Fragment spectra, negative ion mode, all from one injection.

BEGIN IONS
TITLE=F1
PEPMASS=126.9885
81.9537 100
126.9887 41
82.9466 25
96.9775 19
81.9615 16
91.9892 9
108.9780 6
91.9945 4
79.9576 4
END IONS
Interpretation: Reads as inorganic or metal-containing ion. The spectrum may be mixed. RT = 461 s CE 53.

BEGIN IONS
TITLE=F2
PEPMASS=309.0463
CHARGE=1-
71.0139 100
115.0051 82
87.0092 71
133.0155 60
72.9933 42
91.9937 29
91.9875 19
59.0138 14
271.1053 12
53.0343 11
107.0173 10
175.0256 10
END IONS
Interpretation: Losses from the precursor: C6H8O6 to 133.0155. Likely formula C10H14O11 ([M-H]-, ion C10H13O11-). A better scan would help confirm this. RT = 463 s CE 53.

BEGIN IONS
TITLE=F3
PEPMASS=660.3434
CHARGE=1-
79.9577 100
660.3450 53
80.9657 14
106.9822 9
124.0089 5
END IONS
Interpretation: Likely formula C32H55NO11S ([M-H]-, ion C32H54NO11S-). RT = 464 s CE 53.
Structure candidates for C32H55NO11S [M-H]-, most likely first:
- CC(CCC(=O)NCCS(=O)(=O)O)C1CCC2C3C(O)CC4CC(OC5OC(CO)C(O)C(O)C5O)CCC4(C)C3CCC12C (in silico): 0.13
- CC(CCC(=O)NCCS(=O)(=O)O)C1CCC2C3CCC4CC(OC5OC(CO)C(O)C(O)C5O)CCC4(C)C3CC(O)C12C (in silico): 0.05
- not listed: 0.82

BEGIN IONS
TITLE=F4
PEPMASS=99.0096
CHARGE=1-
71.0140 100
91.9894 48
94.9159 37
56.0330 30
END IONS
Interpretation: Losses from the precursor: CO to 71.0140. Ion formula probably C4H3O3-. RT = 464 s CE 53.

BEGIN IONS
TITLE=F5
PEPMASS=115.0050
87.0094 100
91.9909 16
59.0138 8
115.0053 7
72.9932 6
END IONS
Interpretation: Losses from the precursor: CO to 87.0094. Small ions: 72.9932 C2HO3-, 59.0138 C2H3O2-. RT = 467 s CE 53.

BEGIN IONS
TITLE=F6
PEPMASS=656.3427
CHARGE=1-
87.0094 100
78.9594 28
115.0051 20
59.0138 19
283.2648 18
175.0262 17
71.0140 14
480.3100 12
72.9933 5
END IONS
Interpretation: Losses from the precursor: C6H8O6 to 480.3100. Small ions: 72.9933 C2HO3-, 71.0140 C3H3O2-, 59.0138 C2H3O2-. RT = 467 s CE 53.

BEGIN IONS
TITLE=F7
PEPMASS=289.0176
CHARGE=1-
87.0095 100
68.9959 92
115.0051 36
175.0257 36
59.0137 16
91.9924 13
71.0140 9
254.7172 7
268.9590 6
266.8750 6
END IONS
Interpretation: [M+CF3COO]- of C6H8O6; probably Ascorbic acid, O=C1OC(C(O)CO)C(O)=C1O or a near isomer. This ion alone may not settle the call. RT = 467 s CE 53.

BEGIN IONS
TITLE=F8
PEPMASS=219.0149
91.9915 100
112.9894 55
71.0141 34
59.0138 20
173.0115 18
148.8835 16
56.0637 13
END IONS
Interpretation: Ion formula probably C7H7O8-. A better scan would help confirm this. RT = 470 s CE 53.

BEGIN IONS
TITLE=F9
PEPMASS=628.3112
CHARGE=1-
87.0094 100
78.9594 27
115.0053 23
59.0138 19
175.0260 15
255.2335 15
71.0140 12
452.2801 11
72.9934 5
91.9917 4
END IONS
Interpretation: Losses from the precursor: C6H8O6 to 452.2801. Small ions: 71.0140 C3H3O2-, 59.0138 C2H3O2-. RT = 470 s CE 53.

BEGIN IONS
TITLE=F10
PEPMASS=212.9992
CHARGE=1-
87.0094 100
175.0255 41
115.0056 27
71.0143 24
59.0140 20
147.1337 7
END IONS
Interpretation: Small ions: 71.0143 C3H3O2-, 59.0140 C2H3O2-. RT = 470 s CE 53.

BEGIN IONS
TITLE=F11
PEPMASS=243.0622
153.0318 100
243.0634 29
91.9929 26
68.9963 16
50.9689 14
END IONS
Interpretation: Ion formula probably C9H11N2O6-. RT = 470 s CE 53.

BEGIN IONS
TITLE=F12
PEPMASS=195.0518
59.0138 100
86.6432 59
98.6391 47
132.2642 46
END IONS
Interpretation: Ion formula probably C6H11O7-. A better scan would help confirm this. Much of the strong signal is not assigned to this ion. RT = 474 s CE 53.

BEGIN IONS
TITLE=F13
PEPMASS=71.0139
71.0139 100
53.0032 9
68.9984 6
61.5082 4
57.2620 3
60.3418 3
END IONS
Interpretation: Losses from the precursor: H2O to 53.0032. Likely formula C3H4O2 ([M-H]-, ion C3H3O2-). RT = 474 s CE 53.

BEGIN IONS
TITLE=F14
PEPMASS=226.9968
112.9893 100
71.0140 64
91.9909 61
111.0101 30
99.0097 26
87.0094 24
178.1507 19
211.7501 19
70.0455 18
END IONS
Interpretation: Reads as magnesium adduct ion (MgC8H8O4Cl-). RT = 476 s CE 53.

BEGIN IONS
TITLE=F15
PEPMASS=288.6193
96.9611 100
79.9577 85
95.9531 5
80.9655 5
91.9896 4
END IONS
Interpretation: Reads as multiply charged ion. This ion alone may not settle the call. RT = 476 s CE 53.

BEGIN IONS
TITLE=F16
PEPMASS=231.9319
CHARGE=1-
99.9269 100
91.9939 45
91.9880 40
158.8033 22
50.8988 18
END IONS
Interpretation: Reads as inorganic or metal-containing ion. RT = 477 s CE 53.

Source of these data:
Sample origin: Mus musculus
Acquired on: Thermo Q Exactive Orbitrap
Preparation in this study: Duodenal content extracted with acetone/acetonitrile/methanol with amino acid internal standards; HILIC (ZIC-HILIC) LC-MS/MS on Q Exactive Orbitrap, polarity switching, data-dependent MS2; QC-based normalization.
Run details: dose: 3 µg per mouse; treatment: intracerebroventricular leptin; time: 4 h after injection; material: duodenum intestinal content; chromatography: HILIC; Merck SeQuant ZIC-HILIC (150 x 2.1 mm, 5 µm)
Study: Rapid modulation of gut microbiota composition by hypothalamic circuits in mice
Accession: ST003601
